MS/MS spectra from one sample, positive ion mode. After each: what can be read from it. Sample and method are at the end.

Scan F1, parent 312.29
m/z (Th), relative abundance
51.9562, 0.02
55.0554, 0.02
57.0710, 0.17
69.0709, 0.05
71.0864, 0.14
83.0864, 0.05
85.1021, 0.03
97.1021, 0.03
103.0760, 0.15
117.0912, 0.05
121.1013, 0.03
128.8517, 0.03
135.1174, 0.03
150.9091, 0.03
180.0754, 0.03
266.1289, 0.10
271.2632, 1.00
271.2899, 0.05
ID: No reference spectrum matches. No formula scored well. By mass alone: 83.0864 C6H11+, 71.0864 C5H11+, 57.0710 C4H9+. Observed at 3565 s.

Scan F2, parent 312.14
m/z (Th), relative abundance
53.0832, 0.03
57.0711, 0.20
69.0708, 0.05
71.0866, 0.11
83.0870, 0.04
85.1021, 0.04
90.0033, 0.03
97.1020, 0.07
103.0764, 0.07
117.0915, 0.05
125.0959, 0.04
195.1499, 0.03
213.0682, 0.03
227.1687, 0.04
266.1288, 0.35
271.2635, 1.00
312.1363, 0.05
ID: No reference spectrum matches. No formula scored well. By mass alone: 97.1020 C7H13+, 71.0866 C5H11+, 57.0711 C4H9+. Observed at 3574 s.

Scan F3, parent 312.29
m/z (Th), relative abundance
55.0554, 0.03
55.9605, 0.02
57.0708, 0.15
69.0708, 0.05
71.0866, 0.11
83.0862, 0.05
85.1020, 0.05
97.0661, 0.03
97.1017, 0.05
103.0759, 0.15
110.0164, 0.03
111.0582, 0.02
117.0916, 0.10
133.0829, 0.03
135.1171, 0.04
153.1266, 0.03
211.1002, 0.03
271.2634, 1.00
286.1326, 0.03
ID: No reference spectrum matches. No formula scored well. By mass alone: 85.1020 C6H13+, 71.0866 C5H11+, 69.0708 C5H9+, 57.0708 C4H9+. Observed at 3603 s.

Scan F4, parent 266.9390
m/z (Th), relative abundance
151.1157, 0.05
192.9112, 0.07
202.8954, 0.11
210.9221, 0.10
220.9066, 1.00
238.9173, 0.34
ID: Likely inorganic or metal-containing ion. Observed at 3646 s.

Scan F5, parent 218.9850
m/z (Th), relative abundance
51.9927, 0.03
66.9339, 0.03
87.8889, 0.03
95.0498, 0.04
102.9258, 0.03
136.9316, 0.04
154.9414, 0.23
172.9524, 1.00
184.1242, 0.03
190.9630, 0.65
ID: Likely inorganic or metal-containing ion. Observed at 3565 s.

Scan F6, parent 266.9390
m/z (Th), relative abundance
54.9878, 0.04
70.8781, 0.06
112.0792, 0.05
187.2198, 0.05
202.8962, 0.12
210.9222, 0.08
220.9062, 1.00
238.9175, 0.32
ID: Likely inorganic or metal-containing ion. Observed at 3609 s.

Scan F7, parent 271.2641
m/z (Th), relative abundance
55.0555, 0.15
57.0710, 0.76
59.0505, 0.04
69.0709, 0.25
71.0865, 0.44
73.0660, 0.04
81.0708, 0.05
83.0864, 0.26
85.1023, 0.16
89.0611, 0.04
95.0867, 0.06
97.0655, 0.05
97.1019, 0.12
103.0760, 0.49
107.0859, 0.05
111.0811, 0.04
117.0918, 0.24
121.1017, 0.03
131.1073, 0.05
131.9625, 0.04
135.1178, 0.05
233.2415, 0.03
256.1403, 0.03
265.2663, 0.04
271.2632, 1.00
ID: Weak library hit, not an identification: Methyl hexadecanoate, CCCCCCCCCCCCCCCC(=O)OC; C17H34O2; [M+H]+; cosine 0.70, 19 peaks. No formula scored well. By mass alone: 97.1019 C7H13+, 89.0611 C4H9O2+, 85.1023 C6H13+, 83.0864 C6H11+, 71.0865 C5H11+, 69.0709 C5H9+, 57.0710 C4H9+, 55.0555 C4H7+. Observed at 3633 s.

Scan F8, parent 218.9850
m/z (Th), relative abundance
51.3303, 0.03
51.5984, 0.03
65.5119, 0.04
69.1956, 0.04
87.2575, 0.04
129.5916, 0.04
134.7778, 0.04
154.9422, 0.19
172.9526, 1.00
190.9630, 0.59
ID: Likely inorganic or metal-containing ion. Observed at 3609 s.

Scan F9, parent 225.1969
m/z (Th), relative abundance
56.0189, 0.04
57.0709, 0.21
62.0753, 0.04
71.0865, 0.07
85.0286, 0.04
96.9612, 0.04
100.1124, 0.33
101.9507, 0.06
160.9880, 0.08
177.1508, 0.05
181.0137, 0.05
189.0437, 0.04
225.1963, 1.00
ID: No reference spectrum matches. No formula scored well. By mass alone: 100.1124 C6H14N+, 71.0865 C5H11+, 57.0709 C4H9+. Observed at 3594 s.

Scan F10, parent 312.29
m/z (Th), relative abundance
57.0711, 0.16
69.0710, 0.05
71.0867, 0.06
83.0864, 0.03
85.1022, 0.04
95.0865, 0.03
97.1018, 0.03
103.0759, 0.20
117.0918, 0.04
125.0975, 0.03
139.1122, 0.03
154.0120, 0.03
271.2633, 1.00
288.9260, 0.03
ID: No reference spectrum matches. No formula scored well. By mass alone: 71.0867 C5H11+, 57.0711 C4H9+. Observed at 3674 s.

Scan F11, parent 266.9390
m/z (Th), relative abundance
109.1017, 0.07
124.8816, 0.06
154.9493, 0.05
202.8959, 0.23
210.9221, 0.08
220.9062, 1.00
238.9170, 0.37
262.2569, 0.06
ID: Likely inorganic or metal-containing ion. Observed at 3562 s.

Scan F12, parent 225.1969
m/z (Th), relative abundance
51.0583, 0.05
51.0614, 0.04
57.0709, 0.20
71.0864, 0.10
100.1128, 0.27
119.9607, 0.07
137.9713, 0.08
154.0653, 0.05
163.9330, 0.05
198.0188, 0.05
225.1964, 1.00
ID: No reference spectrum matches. No formula scored well. By mass alone: 100.1128 C6H14N+, 71.0864 C5H11+, 57.0709 C4H9+. Observed at 3633 s.

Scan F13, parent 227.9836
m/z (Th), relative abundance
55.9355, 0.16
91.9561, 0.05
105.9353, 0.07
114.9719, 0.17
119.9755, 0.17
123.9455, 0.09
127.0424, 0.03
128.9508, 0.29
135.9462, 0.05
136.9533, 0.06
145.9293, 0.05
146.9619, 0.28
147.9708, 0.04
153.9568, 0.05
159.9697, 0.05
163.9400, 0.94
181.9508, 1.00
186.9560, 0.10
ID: Likely inorganic or metal-containing ion. Observed at 3601 s.

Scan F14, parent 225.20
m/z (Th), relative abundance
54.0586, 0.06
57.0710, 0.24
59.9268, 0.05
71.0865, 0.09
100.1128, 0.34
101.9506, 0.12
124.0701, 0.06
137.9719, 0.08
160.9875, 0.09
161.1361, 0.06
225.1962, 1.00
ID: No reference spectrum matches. No formula scored well. Observed at 3672 s.

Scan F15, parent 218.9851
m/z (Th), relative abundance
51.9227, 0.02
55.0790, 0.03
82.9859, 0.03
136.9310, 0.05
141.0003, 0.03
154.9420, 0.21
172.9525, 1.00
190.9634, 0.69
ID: Likely inorganic or metal-containing ion. Observed at 3654 s.

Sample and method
Source: Streptomyces coelicolor
Mass spectrometer: Diones UltiMate 3000
Preparation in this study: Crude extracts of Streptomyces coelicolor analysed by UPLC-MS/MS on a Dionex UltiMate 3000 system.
Dataset: Streptomyces data August 2019
